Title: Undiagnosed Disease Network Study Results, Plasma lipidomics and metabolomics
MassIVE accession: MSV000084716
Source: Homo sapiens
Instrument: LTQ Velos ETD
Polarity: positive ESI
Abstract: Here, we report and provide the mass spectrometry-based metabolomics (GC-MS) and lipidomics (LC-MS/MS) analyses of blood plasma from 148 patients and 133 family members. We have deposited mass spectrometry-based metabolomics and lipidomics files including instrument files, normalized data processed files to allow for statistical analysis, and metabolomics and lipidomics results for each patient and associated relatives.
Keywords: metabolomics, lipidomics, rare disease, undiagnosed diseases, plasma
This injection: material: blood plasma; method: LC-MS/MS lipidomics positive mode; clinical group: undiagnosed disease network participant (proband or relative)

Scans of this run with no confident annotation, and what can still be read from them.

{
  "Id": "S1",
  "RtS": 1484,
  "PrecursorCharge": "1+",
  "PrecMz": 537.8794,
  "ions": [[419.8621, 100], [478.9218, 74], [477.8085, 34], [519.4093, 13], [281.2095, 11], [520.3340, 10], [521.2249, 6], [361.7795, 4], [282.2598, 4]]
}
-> Likely inorganic or metal-containing ion. (p = 0.80)

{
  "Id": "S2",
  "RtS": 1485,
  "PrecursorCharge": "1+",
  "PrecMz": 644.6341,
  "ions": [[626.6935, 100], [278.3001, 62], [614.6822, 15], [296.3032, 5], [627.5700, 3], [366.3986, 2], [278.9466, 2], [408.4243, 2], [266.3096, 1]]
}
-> Composition C43H82NO2+; not identified further. A better scan would help confirm this. Some main peaks are unassigned, so the spectrum may be mixed.

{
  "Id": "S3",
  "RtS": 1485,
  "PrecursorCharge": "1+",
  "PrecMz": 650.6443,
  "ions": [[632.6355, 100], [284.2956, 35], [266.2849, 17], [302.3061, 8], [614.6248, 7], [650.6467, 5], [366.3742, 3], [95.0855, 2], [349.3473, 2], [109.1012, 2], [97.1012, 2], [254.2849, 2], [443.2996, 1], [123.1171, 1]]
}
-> A weak lead: Cer 42:1;O2, C42H83NO3, [M+H]+. (p = 0.67).
Fragment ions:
- 650.6467: precursor
- 632.6355: C42H82NO2+ (H2O lost)
- 614.6248: C42H80NO+ (2 H2O lost)
- 302.3061: C18H40NO2+
- 284.2956: C18H38NO+
- 266.2849: C18H36N+

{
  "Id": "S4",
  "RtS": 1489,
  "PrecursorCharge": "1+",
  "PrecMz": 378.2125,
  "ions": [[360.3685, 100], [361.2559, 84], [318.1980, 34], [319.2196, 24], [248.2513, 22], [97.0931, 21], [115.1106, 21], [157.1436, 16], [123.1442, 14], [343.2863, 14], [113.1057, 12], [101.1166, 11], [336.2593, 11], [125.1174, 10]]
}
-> Tentative composition C17H32NO8+. A better scan would help confirm this.

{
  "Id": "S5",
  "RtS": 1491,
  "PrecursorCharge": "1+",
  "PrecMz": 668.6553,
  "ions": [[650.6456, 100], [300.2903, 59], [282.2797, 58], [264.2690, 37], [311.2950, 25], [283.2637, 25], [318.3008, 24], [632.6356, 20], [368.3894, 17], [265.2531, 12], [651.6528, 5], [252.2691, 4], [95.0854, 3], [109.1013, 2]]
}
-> Probably Cer 42:0;O3, C42H85NO4, as [M+H]+. (p = 0.71).
Fragment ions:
- 650.6456: C42H84NO3+ (H2O lost)
- 632.6356: C42H82NO2+ (2 H2O lost)
- 368.3894: C24H50NO+
- 318.3008: C18H40NO3+
- 311.2950: C20H39O2+
- 300.2903: C18H38NO2+
- 283.2637: C18H35O2+
- 282.2797: C18H36NO+
- 265.2531: C18H33O+
- 264.2690: C18H34N+
- 252.2691: C17H34N+

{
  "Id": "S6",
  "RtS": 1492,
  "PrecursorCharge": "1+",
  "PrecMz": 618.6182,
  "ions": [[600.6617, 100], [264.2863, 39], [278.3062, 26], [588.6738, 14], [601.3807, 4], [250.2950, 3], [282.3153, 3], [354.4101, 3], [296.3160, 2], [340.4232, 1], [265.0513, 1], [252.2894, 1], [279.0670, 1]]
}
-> Likely inorganic or metal-containing ion. (p = 0.80)

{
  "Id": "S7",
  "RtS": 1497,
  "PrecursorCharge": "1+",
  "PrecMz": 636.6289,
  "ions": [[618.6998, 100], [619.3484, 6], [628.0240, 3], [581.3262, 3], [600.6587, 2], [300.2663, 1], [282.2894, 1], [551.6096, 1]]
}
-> Tentative composition C41H82NO3+. Some main peaks are unassigned, so the spectrum may be mixed.

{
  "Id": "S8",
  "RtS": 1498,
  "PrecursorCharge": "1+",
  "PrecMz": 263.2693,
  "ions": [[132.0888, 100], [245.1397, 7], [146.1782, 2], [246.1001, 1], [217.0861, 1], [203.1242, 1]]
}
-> Tentative composition C14H35N2O2+. A better scan would help confirm this.

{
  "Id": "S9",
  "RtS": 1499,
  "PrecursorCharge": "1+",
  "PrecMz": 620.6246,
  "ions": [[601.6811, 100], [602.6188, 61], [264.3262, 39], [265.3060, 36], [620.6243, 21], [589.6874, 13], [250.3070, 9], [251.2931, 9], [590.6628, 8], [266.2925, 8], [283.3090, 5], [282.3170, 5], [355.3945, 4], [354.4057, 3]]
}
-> Tentative composition C41H80NO2+. The selected precursor is its M+2 isotope peak.

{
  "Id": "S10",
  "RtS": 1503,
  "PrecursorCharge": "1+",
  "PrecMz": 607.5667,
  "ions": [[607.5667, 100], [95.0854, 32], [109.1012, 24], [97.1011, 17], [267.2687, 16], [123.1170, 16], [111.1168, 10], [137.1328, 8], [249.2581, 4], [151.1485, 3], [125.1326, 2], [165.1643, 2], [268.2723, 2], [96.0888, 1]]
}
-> Composition C39H75O4+; not identified further. (p = 1.00).
Fragment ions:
- 607.5667: precursor
- 267.2687: C18H35O+
- 249.2581: C18H33+
- 165.1643: C12H21+
- 151.1485: C11H19+
- 137.1328: C10H17+
- 125.1326: C9H17+
- 123.1170: C9H15+
- 111.1168: C8H15+
- 109.1012: C8H13+
- 97.1011: C7H13+
- 95.0854: C7H11+

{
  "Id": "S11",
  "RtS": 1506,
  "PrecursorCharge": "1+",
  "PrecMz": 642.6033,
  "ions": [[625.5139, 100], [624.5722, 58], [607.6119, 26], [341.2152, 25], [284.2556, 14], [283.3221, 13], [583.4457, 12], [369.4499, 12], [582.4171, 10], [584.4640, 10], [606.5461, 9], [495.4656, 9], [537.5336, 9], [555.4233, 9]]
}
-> Tentative composition C39H80NO5+.

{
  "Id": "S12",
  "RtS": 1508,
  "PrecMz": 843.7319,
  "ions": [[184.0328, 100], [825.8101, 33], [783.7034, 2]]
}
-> Tentative composition C49H100N2O6P+. A better scan would help confirm this.

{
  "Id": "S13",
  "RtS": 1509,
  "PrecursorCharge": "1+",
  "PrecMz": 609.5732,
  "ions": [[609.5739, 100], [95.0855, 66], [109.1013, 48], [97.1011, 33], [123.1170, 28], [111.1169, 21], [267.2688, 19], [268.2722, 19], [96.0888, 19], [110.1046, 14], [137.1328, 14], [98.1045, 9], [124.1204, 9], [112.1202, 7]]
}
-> Tentative composition C39H75O4+. The selected precursor is its M+2 isotope peak. (p = 0.66)

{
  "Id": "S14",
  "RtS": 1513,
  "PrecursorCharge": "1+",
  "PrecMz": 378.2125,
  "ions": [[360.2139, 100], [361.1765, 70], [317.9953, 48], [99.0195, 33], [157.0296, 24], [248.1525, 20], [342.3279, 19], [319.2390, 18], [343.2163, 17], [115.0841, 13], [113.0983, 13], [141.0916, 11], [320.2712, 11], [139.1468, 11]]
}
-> Tentative composition C17H32NO8+. A better scan would help confirm this.

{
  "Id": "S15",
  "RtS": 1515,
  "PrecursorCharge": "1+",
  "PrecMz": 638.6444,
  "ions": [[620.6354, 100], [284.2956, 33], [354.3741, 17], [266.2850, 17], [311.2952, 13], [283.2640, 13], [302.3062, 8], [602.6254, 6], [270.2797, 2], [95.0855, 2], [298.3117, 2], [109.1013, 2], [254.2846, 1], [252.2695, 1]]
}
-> Probably Cer 41:0;O2, C41H83NO3, as [M+H]+. (p = 0.82).
Fragment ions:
- 620.6354: C41H82NO2+ (H2O lost)
- 602.6254: C41H80NO+ (2 H2O lost)
- 354.3741: C23H48NO+
- 311.2952: C20H39O2+
- 302.3062: C18H40NO2+
- 284.2956: C18H38NO+
- 283.2640: C18H35O2+
- 266.2850: C18H36N+

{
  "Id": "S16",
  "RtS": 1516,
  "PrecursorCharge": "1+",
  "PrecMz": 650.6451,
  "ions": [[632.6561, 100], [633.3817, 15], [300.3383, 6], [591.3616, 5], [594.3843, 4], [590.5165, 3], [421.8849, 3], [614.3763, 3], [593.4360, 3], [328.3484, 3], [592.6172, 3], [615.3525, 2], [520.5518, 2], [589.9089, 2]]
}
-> Composition C42H84NO3+; not identified further. A better scan would help confirm this.

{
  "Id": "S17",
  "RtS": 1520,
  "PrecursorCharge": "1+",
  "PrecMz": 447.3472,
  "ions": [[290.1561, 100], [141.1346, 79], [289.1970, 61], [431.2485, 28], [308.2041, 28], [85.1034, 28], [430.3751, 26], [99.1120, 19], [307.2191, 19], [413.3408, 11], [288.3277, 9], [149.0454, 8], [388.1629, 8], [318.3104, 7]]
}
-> Tentative composition C28H47O4+. A better scan would help confirm this. Some main peaks are unassigned, so the spectrum may be mixed.

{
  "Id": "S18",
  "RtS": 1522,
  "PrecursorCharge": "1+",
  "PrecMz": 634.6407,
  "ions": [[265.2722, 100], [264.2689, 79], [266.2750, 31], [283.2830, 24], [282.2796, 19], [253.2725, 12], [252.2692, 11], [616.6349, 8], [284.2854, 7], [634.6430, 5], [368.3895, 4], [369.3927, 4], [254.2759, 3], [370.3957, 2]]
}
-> Tentative composition C42H82NO2+. The selected precursor is its M+2 isotope peak.

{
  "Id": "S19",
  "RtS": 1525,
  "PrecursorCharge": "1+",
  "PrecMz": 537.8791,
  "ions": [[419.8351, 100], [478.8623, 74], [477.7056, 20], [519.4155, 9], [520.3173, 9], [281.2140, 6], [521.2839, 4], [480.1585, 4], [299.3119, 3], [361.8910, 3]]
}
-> Likely inorganic or metal-containing ion. A better scan would help confirm this. (p = 0.78)

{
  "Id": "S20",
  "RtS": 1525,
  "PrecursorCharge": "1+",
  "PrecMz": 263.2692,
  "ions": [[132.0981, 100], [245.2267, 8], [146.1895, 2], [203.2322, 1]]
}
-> Tentative composition C14H35N2O2+. A better scan would help confirm this. Some main peaks are unassigned, so the spectrum may be mixed.

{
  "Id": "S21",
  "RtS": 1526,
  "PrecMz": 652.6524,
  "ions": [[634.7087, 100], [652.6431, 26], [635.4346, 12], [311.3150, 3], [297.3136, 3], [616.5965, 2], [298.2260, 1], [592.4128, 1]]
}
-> Tentative composition C42H84NO3+. The selected precursor is its M+2 isotope peak.

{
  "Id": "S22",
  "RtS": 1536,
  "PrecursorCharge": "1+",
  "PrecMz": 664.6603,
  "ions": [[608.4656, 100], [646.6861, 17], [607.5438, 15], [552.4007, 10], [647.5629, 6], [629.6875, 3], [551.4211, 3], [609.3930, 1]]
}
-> Tentative composition C43H86NO3+. Some main peaks are unassigned, so the spectrum may be mixed.

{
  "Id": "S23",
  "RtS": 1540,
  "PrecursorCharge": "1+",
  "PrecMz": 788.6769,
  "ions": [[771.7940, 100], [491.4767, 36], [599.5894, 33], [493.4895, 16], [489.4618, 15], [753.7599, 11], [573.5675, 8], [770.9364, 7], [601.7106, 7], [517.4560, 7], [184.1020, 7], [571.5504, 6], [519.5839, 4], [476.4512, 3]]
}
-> Composition C49H90NO6+; not identified further. A better scan would help confirm this. Some main peaks are unassigned, so the spectrum may be mixed.

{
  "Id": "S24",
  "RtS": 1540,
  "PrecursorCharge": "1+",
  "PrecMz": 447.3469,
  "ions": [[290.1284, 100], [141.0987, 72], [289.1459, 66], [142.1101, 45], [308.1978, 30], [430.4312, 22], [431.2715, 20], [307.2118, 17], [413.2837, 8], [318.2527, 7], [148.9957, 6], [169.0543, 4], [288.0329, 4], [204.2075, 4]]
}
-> Tentative composition C28H47O4+. A better scan would help confirm this. Some main peaks are unassigned, so the spectrum may be mixed.

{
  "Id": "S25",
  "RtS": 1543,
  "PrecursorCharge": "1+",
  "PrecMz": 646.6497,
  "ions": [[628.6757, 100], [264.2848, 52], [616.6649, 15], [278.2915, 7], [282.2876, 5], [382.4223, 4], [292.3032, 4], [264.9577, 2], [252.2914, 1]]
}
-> Tentative composition C43H84NO2+. A better scan would help confirm this. Some main peaks are unassigned, so the spectrum may be mixed.

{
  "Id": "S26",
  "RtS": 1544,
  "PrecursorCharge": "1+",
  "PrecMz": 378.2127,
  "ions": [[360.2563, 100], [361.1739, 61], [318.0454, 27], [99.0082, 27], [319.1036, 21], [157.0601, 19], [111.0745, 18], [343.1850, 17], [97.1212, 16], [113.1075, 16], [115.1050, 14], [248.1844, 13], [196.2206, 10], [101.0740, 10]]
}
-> By mass alone: 113.1075 C6H13N2+, 99.0082 C4H3O3+.

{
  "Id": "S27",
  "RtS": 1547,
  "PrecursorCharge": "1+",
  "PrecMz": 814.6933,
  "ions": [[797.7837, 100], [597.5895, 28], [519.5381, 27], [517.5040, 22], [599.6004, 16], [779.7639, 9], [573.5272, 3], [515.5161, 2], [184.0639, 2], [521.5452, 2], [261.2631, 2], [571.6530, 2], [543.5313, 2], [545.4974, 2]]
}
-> Composition C51H92NO6+; not identified further. A better scan would help confirm this. Some main peaks are unassigned, so the spectrum may be mixed.

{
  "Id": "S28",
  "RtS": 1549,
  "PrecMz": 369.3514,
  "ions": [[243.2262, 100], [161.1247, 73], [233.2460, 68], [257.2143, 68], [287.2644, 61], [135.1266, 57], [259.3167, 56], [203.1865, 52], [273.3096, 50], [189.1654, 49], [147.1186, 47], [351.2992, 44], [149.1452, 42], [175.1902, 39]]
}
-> Tentative composition C27H45+. A better scan would help confirm this. Some main peaks are unassigned, so the spectrum may be mixed.

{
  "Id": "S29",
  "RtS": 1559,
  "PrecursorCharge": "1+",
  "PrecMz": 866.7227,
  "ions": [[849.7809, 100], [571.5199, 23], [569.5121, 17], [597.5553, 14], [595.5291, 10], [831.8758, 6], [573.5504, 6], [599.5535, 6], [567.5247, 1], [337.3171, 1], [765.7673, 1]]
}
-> Tentative composition C55H96NO6+. Some main peaks are unassigned, so the spectrum may be mixed.
